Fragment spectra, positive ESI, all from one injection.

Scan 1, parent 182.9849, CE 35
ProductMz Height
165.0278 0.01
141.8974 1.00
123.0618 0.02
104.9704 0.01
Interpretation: Likely inorganic or metal-containing ion. The spectrum may be mixed. It comes off at 537 s.

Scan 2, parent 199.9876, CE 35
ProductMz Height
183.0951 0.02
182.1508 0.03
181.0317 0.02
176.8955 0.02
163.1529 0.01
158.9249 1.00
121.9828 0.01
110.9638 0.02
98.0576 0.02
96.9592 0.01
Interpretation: Likely inorganic or metal-containing ion. A better scan would help confirm this. It comes off at 546 s.

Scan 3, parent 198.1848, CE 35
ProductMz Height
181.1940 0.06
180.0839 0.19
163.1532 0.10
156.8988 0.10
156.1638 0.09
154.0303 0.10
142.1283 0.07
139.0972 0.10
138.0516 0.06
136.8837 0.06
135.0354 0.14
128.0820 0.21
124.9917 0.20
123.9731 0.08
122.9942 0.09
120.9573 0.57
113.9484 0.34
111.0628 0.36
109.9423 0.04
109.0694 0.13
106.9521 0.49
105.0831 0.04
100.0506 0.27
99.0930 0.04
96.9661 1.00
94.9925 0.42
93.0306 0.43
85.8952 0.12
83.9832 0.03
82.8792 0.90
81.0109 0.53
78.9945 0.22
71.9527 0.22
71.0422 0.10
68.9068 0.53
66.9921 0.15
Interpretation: Best ion formula, uncertain: C12H24NO+. A better scan would help confirm this. Much of the strong signal is not assigned to this ion. It comes off at 532 s.

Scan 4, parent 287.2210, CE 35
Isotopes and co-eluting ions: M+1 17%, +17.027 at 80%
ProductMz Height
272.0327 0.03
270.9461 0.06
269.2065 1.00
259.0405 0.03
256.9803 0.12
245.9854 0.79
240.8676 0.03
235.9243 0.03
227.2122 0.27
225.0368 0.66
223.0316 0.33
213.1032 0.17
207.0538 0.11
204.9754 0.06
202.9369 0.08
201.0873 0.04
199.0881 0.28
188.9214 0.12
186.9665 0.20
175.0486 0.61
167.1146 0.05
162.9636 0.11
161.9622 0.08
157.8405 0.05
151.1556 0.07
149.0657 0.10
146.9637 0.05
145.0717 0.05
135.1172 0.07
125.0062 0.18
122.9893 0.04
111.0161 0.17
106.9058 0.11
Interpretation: Best ion formula, uncertain: C16H31O4+. Much of the strong signal is not assigned to this ion. It comes off at 548 s.

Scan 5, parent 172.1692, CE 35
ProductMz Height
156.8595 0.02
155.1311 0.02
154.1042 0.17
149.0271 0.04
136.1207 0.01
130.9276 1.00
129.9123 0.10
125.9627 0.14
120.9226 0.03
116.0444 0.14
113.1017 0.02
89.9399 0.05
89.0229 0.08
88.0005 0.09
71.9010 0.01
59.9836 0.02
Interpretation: Best ion formula, uncertain: C10H22NO+. Much of the strong signal is not assigned to this ion. It comes off at 546 s.

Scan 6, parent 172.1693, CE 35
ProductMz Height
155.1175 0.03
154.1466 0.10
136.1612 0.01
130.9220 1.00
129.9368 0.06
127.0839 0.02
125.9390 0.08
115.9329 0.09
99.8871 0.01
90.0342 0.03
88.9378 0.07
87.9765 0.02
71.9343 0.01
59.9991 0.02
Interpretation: Best ion formula, uncertain: C10H22NO+. Much of the strong signal is not assigned to this ion. It comes off at 521 s.

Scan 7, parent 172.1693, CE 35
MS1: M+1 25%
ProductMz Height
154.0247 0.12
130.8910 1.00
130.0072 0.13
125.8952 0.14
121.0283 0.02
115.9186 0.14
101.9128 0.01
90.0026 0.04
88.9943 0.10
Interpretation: Best ion formula, uncertain: C10H22NO+. Much of the strong signal is not assigned to this ion. It comes off at 523 s.

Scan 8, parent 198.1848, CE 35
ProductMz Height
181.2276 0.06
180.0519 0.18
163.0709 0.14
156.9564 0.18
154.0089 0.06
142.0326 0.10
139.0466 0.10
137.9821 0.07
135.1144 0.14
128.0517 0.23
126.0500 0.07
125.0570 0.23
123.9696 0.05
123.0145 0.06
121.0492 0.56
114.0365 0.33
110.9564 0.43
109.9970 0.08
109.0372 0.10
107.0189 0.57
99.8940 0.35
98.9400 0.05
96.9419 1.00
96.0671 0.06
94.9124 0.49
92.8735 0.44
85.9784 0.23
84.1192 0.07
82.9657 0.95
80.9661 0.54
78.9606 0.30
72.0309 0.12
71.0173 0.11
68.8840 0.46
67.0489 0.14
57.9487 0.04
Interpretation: Best ion formula, uncertain: C12H24NO+. Much of the strong signal is not assigned to this ion. It comes off at 554 s.

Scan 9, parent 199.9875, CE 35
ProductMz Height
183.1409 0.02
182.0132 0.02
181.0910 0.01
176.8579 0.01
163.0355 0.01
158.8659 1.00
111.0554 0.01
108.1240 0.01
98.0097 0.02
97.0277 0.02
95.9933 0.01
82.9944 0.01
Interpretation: Likely inorganic or metal-containing ion. A better scan would help confirm this. The spectrum may be mixed. It comes off at 548 s.

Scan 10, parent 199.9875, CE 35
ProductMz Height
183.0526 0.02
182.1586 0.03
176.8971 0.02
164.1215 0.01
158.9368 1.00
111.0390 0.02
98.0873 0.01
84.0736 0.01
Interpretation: Likely inorganic or metal-containing ion. A better scan would help confirm this. The spectrum may be mixed. It comes off at 519 s.

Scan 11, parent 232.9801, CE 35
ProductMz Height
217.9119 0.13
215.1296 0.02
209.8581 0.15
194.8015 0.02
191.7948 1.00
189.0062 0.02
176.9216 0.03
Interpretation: Likely inorganic or metal-containing ion. It comes off at 541 s.

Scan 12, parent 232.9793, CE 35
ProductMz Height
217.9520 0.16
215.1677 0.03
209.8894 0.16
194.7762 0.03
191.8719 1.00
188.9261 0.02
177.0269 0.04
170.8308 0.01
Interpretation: Likely inorganic or metal-containing ion. A better scan would help confirm this. The spectrum may be mixed. It comes off at 552 s.

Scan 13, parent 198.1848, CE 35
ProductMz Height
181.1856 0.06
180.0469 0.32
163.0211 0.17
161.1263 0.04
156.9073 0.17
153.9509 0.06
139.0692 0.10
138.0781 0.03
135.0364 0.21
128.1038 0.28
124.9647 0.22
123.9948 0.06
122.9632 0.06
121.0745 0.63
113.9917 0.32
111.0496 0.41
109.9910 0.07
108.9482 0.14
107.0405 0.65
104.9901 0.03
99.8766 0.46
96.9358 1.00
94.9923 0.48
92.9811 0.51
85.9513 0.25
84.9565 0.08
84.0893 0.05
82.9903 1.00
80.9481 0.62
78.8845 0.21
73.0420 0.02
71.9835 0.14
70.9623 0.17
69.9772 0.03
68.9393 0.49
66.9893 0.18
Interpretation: Best ion formula, uncertain: C12H24NO+. A better scan would help confirm this. Much of the strong signal is not assigned to this ion. The spectrum may be mixed. It comes off at 530 s.

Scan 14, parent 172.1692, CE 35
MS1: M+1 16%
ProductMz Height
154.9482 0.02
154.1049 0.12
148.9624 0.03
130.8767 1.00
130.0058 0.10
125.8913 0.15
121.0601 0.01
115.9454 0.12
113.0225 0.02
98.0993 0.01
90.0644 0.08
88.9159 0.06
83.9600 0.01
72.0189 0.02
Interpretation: Best ion formula, uncertain: C10H22NO+. A better scan would help confirm this. Much of the strong signal is not assigned to this ion. It comes off at 543 s.

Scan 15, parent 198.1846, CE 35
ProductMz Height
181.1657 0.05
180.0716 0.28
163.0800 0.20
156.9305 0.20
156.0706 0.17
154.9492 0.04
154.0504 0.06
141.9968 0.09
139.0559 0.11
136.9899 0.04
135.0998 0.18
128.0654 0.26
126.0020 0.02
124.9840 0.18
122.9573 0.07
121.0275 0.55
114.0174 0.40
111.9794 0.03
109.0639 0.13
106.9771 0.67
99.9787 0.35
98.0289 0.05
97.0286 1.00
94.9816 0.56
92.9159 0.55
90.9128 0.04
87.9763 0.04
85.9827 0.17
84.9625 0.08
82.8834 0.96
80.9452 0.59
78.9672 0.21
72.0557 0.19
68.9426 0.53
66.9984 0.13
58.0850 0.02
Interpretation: Best ion formula, uncertain: C12H24NO+. A better scan would help confirm this. Much of the strong signal is not assigned to this ion. It comes off at 556 s.

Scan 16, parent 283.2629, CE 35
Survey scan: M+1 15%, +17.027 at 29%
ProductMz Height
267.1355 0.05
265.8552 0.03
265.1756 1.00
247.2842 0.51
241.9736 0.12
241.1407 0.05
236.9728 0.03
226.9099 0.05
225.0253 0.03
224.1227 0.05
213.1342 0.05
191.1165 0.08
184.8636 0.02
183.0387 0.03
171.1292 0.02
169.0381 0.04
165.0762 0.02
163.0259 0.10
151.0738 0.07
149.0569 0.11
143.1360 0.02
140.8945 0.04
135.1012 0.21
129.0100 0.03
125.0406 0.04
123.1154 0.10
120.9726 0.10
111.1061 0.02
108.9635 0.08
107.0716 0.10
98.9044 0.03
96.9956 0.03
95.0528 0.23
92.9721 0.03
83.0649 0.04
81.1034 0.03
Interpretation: Best ion formula, uncertain: C18H35O2+. Much of the strong signal is not assigned to this ion. It comes off at 512 s.

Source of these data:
Mass spectrometer: LTQ-FT (Thermo Fisher Scientific)
This injection: blank or medium control
Study: LC-MS analysis of parsley
